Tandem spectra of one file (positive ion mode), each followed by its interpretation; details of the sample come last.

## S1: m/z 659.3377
245.1140;999
659.3397;478 <C32H47N6O9+ (precursor)>
217.1340;274 <C13H17N2O+>
70.0639;237
489.2348;212 <C24H33N4O7+ loss of C8H14N2O2>
246.1174;110
415.2347;71 <C22H31N4O4+>
490.2377;60
171.1134;54 <C8H15N2O2+>
268.1662;46 <C13H22N3O3+>
169.0977;44 <C8H13N2O2+>
218.1371;41
392.1825;37
120.0808;34
143.1179;27
What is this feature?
[M+H]+ of C32H46N6O9; probably CC(NC(=O)C(N)C(C)C)C(=O)N1CCCC1C(=O)NC(Cc1ccccc1)C(=O)N1CCCC1C(=O)NC(CCC(=O)O)C(=O)O or a near isomer. Class: Carboxylic acids and derivatives. Estimated probability 0.79. RT 271 s.
Chance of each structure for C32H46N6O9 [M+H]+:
- 0.79 CC(NC(=O)C(N)C(C)C)C(=O)N1CCCC1C(=O)NC(Cc1ccccc1)C(=O)N1CCCC1C(=O)NC(CCC(=O)O)C(=O)O
- 0.21 not listed

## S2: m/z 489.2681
245.1290;999 <C14H17N2O2+>
229.1552;892 <C11H21N2O3+>
70.0639;803
489.2703;761 <C25H37N4O6+ (precursor)>
136.0757;626 <C8H10NO+>
233.1290;414 <C13H17N2O2+>
116.0704;230 <C5H10NO2+>
279.1342;197 <C14H19N2O4+>
183.1495;194 <C10H19N2O+>
211.1447;177 <C11H19N2O2+>
86.0956;155 <C5H12N+>
120.0808;153 <C8H10N+>
246.1321;149
374.2077;144 <C20H28N3O4+ loss of C5H9NO2>
261.1240;76 <C14H17N2O3+>
98.0595;75 <C5H8NO+>
376.1862;66 <C19H26N3O5+ loss of C6H11NO>
234.1321;60
235.1443;59 <C13H19N2O2+>
217.1339;56 <C13H17N2O+>
137.0791;48
230.1578;46
263.1402;41
126.0554;41 <C6H8NO2+>
154.0743;36
375.2109;34
280.1382;32
71.0672;32
72.0795;28
184.1532;24
104.0522;24
119.0490;23
129.1024;23
What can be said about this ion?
[M+H]+ of C25H36N4O6; a weak lead is CC(C)CC(N)C(=O)N1CCCC1C(=O)NC(Cc1ccc(O)cc1)C(=O)N1CCCC1C(=O)O or something close to it. Class: Polypeptides. Estimated probability 0.52. RT 265 s.
Chance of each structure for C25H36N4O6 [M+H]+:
- 0.11 CC(C)CC(N)C(=O)N1CCCC1C(=O)NC(Cc1ccc(O)cc1)C(=O)N1CCCC1C(=O)O
- 0.89 not listed

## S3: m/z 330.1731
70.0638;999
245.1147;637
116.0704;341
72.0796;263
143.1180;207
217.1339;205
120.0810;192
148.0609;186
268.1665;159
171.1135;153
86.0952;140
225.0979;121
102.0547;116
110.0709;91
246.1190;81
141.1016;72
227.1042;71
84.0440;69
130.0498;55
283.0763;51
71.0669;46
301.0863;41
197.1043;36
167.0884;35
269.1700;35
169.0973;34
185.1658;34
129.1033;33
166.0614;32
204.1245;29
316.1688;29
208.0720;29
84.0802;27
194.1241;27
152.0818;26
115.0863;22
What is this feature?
Low-mass fragments fit 143.1180 C7H15N2O+, 130.0498 C5H8NO3+, 120.0810 C8H10N+, 116.0704 C5H10NO2+, 110.0709 C5H8N3+, 102.0547 C4H8NO2+, 84.0440 C4H6NO+. Often a marker: 120.0810 (phenylalanine immonium); isomers are possible. RT 271 s.

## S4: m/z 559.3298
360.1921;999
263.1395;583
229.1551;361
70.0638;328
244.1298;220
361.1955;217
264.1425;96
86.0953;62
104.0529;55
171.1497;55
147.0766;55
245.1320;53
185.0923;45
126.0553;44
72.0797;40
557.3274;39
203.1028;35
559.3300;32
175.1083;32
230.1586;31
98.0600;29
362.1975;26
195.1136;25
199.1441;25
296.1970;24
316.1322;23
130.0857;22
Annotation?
[M+H]+ of C29H43N5O6; a weak lead is CC(C)C(N)C(=O)NC(C(=O)N1CCCC1C(=O)N1CCCC1C(=O)NC(Cc1ccccc1)C(=O)O)C(C)C or something close to it. Class: Polypeptides. The selected precursor is its M+1 isotope peak. Estimated probability 0.70. RT 263 s.

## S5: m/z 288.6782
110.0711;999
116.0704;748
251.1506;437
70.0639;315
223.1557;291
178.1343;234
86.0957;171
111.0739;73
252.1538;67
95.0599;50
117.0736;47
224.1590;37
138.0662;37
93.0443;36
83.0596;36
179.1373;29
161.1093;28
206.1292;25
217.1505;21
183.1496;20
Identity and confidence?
Not annotated. RT 252 s.

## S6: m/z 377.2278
70.0639;999
86.0958;491 <C5H12N+>
185.1647;468 <C10H21N2O+ loss of C7H12O6>
229.1558;466
120.0803;434 <C8H10N+>
213.1595;330 <C11H21N2O2+ loss of C6H12O5>
72.0796;265
120.0651;228 <C4H10NO3+>
169.1339;224 <C9H17N2O+>
345.1774;206 <C16H27NO7+•>
245.1297;189
211.1444;180 <C11H19N2O2+ loss of C6H14O5>
115.0869;167 <C5H11N2O+>
183.1502;154 <C10H19N2O+ loss of C7H14O6>
226.1189;135
377.2271;132 <C17H33N2O7+ (precursor)>
84.0436;129 <C4H6NO+>
217.1336;108
197.1279;108 <C10H17N2O2+ loss of C7H16O5>
116.0703;98 <C5H10NO2+>
110.0711;96
262.1484;91
198.1240;86
328.1503;78
230.1578;76
84.0807;74 <C5H10N+>
310.2116;69
263.1387;68 <C14H19N2O3+ loss of C3H14O4>
230.1147;65
327.1653;65
231.0983;60 <C9H15N2O5+ loss of C8H18O2>
214.1628;57
102.0544;55 <C4H8NO2+>
101.0700;53 <C4H9N2O+>
129.1017;50 <C6H13N2O+>
186.1680;48
Identity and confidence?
Tentative composition C17H33N2O7+. The call may need more than this one scan. Estimated probability 0.61. RT 268 s.

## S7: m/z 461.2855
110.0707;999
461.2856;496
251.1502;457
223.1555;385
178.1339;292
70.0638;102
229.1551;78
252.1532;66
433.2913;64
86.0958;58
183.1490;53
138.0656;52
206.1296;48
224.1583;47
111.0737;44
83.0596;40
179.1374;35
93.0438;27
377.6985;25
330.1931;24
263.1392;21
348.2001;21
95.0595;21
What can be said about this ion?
Low-mass fragments fit 110.0707 C5H8N3+, 86.0958 C5H12N+. Often a marker: 110.0707 (histidine immonium); isomers are possible. RT 259 s.

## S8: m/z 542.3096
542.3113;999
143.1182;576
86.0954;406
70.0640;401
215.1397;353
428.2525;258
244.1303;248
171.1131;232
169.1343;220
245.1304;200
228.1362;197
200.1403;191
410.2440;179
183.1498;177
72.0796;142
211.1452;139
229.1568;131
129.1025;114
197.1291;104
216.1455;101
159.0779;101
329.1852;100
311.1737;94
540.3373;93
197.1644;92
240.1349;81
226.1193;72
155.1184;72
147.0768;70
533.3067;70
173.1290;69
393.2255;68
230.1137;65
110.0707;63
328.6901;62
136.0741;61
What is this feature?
Low-mass fragments fit 173.1290 C8H17N2O2+, 171.1131 C8H15N2O2+, 155.1184 C8H15N2O+, 147.0768 C5H11N2O3+, 143.1182 C7H15N2O+, 129.1025 C6H13N2O+, 110.0707 C5H8N3+. RT 264 s.

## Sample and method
Organism or sample type: Burkholderia
Instrument: impact
Time: 24 h
Medium: LB
Strain: Burkholderia cenocepacia J2315
Extract: solid-phase extraction
Title: Burkholderia trimethoprim LB
Tags: Burkholderia, Trimethoprim
MassIVE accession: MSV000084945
